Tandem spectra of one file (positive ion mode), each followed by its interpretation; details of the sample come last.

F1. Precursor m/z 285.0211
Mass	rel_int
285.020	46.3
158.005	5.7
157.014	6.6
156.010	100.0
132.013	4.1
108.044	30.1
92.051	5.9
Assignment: [M+H]+ of C10H9ClN4O2S, probably Sulfachloropyridazine, Nc1ccc(S(=O)(=O)Nc2ccc(Cl)nn2)cc1. Estimated probability 0.90. Eluted at 122 s.
Structure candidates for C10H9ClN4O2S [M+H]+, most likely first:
  Sulfachloropyridazine, Nc1ccc(S(=O)(=O)Nc2ccc(Cl)nn2)cc1 0.90
  Sulfaclozine, Nc1ccc(S(=O)(=O)Nc2cncc(Cl)n2)cc1 0.04
  other 0.06
Annotated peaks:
  285.020: C10H10ClN4O2S+ (precursor)
  156.010: C6H6NO2S+ (piece *S(=O)(=O)c1ccc(N)cc1)
  108.044: C6H6NO+ (C4H4ClN3OS lost)

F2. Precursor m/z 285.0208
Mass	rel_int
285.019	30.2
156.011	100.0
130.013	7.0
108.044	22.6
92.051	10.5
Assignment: [M+H]+ of C10H9ClN4O2S, probably Sulfachloropyridazine, Nc1ccc(S(=O)(=O)Nc2ccc(Cl)nn2)cc1. Likely class: Benzene and substituted derivatives. Estimated probability 0.90. Eluted at 124 s.
Structure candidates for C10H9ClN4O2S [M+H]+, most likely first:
  Sulfachloropyridazine, Nc1ccc(S(=O)(=O)Nc2ccc(Cl)nn2)cc1 0.90
  Sulfaclozine, Nc1ccc(S(=O)(=O)Nc2cncc(Cl)n2)cc1 0.04
  other 0.06
Annotated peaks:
  285.019: C10H10ClN4O2S+ (precursor)
  156.011: C6H6NO2S+ (piece *S(=O)(=O)c1ccc(N)cc1)
  108.044: C6H6NO+ (C4H4ClN3OS lost)

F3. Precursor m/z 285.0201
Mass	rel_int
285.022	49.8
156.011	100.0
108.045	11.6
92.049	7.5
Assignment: [M+H]+ of C10H9ClN4O2S, probably Sulfachloropyridazine, Nc1ccc(S(=O)(=O)Nc2ccc(Cl)nn2)cc1. Estimated probability 0.89. Eluted at 126 s.
Structure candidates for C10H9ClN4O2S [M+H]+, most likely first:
  Sulfachloropyridazine, Nc1ccc(S(=O)(=O)Nc2ccc(Cl)nn2)cc1 0.89
  Sulfaclozine, Nc1ccc(S(=O)(=O)Nc2cncc(Cl)n2)cc1 0.04
  other 0.07
Annotated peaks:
  285.022: C10H10ClN4O2S+ (precursor)
  156.011: C6H6NO2S+ (piece *S(=O)(=O)c1ccc(N)cc1)
  108.045: C6H6NO+ (C4H4ClN3OS lost)
  92.049: C6H6N+ (piece *c1ccc(N)cc1)

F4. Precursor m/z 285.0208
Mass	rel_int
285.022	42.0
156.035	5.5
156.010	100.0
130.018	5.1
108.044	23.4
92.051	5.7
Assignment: [M+H]+ of C10H9ClN4O2S, probably Sulfachloropyridazine, Nc1ccc(S(=O)(=O)Nc2ccc(Cl)nn2)cc1. Likely class: Benzene and substituted derivatives. Estimated probability 0.89. Eluted at 127 s.
Structure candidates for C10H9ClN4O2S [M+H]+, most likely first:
  Sulfachloropyridazine, Nc1ccc(S(=O)(=O)Nc2ccc(Cl)nn2)cc1 0.89
  Sulfaclozine, Nc1ccc(S(=O)(=O)Nc2cncc(Cl)n2)cc1 0.04
  other 0.07
Annotated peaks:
  285.022: C10H10ClN4O2S+ (precursor)
  156.010: C6H6NO2S+ (piece *S(=O)(=O)c1ccc(N)cc1)
  108.044: C6H6NO+ (C4H4ClN3OS lost)

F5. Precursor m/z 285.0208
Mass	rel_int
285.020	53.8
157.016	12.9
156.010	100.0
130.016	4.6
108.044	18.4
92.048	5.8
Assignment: [M+H]+ of C10H9ClN4O2S, probably Sulfachloropyridazine, Nc1ccc(S(=O)(=O)Nc2ccc(Cl)nn2)cc1. Estimated probability 0.89. Eluted at 128 s.
Structure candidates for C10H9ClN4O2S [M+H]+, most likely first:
  Sulfachloropyridazine, Nc1ccc(S(=O)(=O)Nc2ccc(Cl)nn2)cc1 0.89
  Sulfaclozine, Nc1ccc(S(=O)(=O)Nc2cncc(Cl)n2)cc1 0.04
  other 0.07
Annotated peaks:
  285.020: C10H10ClN4O2S+ (precursor)
  156.010: C6H6NO2S+ (piece *S(=O)(=O)c1ccc(N)cc1)
  130.016: C4H5ClN3+ (piece *Nc1ccc(Cl)nn1)
  108.044: C6H6NO+ (C4H4ClN3OS lost)
  92.048: C6H6N+ (piece *c1ccc(N)cc1)

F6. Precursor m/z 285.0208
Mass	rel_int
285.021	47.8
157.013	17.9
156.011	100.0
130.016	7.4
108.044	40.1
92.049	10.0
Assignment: [M+H]+ of C10H9ClN4O2S, probably Sulfachloropyridazine, Nc1ccc(S(=O)(=O)Nc2ccc(Cl)nn2)cc1. Estimated probability 0.89. Eluted at 128 s.
Structure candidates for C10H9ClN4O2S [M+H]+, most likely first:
  Sulfachloropyridazine, Nc1ccc(S(=O)(=O)Nc2ccc(Cl)nn2)cc1 0.89
  Sulfaclozine, Nc1ccc(S(=O)(=O)Nc2cncc(Cl)n2)cc1 0.04
  other 0.07
Annotated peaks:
  285.021: C10H10ClN4O2S+ (precursor)
  156.011: C6H6NO2S+ (piece *S(=O)(=O)c1ccc(N)cc1)
  130.016: C4H5ClN3+ (piece *Nc1ccc(Cl)nn1)
  108.044: C6H6NO+ (C4H4ClN3OS lost)
  92.049: C6H6N+ (piece *c1ccc(N)cc1)

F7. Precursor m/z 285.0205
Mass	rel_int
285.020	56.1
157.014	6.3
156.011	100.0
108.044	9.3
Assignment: [M+H]+ of C10H9ClN4O2S, probably Sulfachloropyridazine, Nc1ccc(S(=O)(=O)Nc2ccc(Cl)nn2)cc1. Estimated probability 0.90. Eluted at 132 s.
Structure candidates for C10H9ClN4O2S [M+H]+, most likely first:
  Sulfachloropyridazine, Nc1ccc(S(=O)(=O)Nc2ccc(Cl)nn2)cc1 0.90
  Sulfaclozine, Nc1ccc(S(=O)(=O)Nc2cncc(Cl)n2)cc1 0.04
  other 0.06
Annotated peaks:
  285.020: C10H10ClN4O2S+ (precursor)
  156.011: C6H6NO2S+ (piece *S(=O)(=O)c1ccc(N)cc1)
  108.044: C6H6NO+ (C4H4ClN3OS lost)

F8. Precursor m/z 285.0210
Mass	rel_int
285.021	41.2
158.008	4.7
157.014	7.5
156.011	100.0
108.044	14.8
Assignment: [M+H]+ of C10H9ClN4O2S, probably Sulfachloropyridazine, Nc1ccc(S(=O)(=O)Nc2ccc(Cl)nn2)cc1. Estimated probability 0.90. Eluted at 136 s.
Structure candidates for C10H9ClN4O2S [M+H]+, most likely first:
  Sulfachloropyridazine, Nc1ccc(S(=O)(=O)Nc2ccc(Cl)nn2)cc1 0.90
  Sulfaclozine, Nc1ccc(S(=O)(=O)Nc2cncc(Cl)n2)cc1 0.04
  other 0.06
Annotated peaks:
  285.021: C10H10ClN4O2S+ (precursor)
  156.011: C6H6NO2S+ (piece *S(=O)(=O)c1ccc(N)cc1)
  108.044: C6H6NO+ (C4H4ClN3OS lost)

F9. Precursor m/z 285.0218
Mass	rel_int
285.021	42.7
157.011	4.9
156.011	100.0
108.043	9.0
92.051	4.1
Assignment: [M+H]+ of C10H9ClN4O2S; best candidate, uncertain: Sulfaclozine, Nc1ccc(S(=O)(=O)Nc2cncc(Cl)n2)cc1. This scan alone may not settle the call. Estimated probability 0.52. Eluted at 137 s.
Structure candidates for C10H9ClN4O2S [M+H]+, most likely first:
  Sulfaclozine, Nc1ccc(S(=O)(=O)Nc2cncc(Cl)n2)cc1 0.52
  Sulfachloropyridazine, Nc1ccc(S(=O)(=O)Nc2ccc(Cl)nn2)cc1 0.33
  other 0.15
Annotated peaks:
  285.021: C10H10ClN4O2S+ (precursor)
  156.011: C6H6NO2S+ (C4H4ClN3 lost)

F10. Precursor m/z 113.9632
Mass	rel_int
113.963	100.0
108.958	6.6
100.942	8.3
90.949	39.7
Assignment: Likely inorganic or metal-containing ion. Estimated probability 0.80. Eluted at 159 s.

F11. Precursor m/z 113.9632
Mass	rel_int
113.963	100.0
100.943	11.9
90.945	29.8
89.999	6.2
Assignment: Reads as iron adduct ion (FeC2H4NO+). This scan alone may not settle the call. Estimated probability 0.94. Eluted at 160 s.

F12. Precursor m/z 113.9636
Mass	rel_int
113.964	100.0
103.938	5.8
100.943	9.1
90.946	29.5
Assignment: Reads as iron adduct ion (FeC2H4NO+). This scan alone may not settle the call. Estimated probability 0.94. Eluted at 160 s.

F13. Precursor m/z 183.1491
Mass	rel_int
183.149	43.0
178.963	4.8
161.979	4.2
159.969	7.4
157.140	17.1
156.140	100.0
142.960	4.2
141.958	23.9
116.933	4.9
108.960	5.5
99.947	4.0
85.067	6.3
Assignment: Ion formula C10H19N2O+; adduct and structure open. This scan alone may not settle the call. Much of the strong signal is not assigned to this ion. Eluted at 172 s.

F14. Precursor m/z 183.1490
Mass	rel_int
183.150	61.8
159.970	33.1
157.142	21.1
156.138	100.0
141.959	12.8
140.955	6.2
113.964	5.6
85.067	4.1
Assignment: C10H19N2O+; most likely C10H18N2O as [M+H]+. No structure assigned. This scan alone may not settle the call. Estimated probability 0.91. Eluted at 172 s.
Annotated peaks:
  183.150: C10H19N2O+ (precursor)
  156.138: C9H18NO+ (HCN lost)

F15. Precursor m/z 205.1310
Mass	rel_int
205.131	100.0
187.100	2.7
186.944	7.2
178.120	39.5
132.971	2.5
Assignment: Tentative composition C10H18N2NaO+. This scan alone may not settle the call. Estimated probability 0.82. Eluted at 173 s.
Annotated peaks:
  205.131: C10H18N2NaO+ (precursor)
  178.120: C9H17NNaO+ (HCN lost)

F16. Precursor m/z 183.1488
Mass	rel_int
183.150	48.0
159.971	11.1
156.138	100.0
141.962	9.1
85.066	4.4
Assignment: C10H19N2O+; most likely C10H18N2O as [M+H]+. No structure assigned. This scan alone may not settle the call. Estimated probability 0.91. Eluted at 174 s.
Annotated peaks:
  183.150: C10H19N2O+ (precursor)
  156.138: C9H18NO+ (HCN lost)

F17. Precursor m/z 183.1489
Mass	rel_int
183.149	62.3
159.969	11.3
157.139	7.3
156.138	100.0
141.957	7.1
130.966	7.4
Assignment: C10H19N2O+; most likely C10H18N2O as [M+H]+. No structure assigned. This scan alone may not settle the call. Estimated probability 0.91. Eluted at 174 s.
Annotated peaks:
  183.149: C10H19N2O+ (precursor)
  156.138: C9H18NO+ (HCN lost)

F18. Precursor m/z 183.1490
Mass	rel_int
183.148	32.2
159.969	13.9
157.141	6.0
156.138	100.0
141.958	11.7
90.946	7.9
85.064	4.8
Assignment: C10H19N2O+; most likely C10H18N2O as [M+H]+. No structure assigned. Estimated probability 0.90. Eluted at 176 s.
Annotated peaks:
  183.148: C10H19N2O+ (precursor)
  156.138: C9H18NO+ (HCN lost)
  85.064: C5H9O+ (C5H10N2 lost)

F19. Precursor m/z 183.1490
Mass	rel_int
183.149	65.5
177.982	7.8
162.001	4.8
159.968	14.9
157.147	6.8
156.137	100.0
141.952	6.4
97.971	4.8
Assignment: C10H19N2O+; most likely C10H18N2O as [M+H]+. No structure assigned. This scan alone may not settle the call. Estimated probability 0.86. Eluted at 177 s.
Annotated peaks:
  183.149: C10H19N2O+ (precursor)
  156.137: C9H18NO+ (HCN lost)

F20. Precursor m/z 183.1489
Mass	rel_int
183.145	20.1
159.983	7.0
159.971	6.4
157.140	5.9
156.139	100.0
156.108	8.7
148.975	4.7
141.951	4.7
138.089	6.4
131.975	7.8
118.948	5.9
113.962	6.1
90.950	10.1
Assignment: C10H19N2O+; most likely C10H18N2O as [M+H]+. No structure assigned. Estimated probability 0.87. Eluted at 177 s.
Annotated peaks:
  156.139: C9H18NO+ (HCN lost)

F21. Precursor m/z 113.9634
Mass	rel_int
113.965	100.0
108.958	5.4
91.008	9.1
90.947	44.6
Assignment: Likely inorganic or metal-containing ion. This scan alone may not settle the call. Estimated probability 0.76. Eluted at 216 s.

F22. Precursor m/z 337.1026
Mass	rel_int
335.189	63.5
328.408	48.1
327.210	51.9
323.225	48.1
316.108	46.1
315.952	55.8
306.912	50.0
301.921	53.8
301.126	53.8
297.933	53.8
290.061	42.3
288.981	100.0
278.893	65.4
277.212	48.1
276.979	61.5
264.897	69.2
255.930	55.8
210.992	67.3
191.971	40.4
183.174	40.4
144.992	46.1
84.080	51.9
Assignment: Precursor loses HCl to 301.126. No formula scored well. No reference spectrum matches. Eluted at 250 s.

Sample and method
Instrument: maXis 4G
Run type: blank
Dataset: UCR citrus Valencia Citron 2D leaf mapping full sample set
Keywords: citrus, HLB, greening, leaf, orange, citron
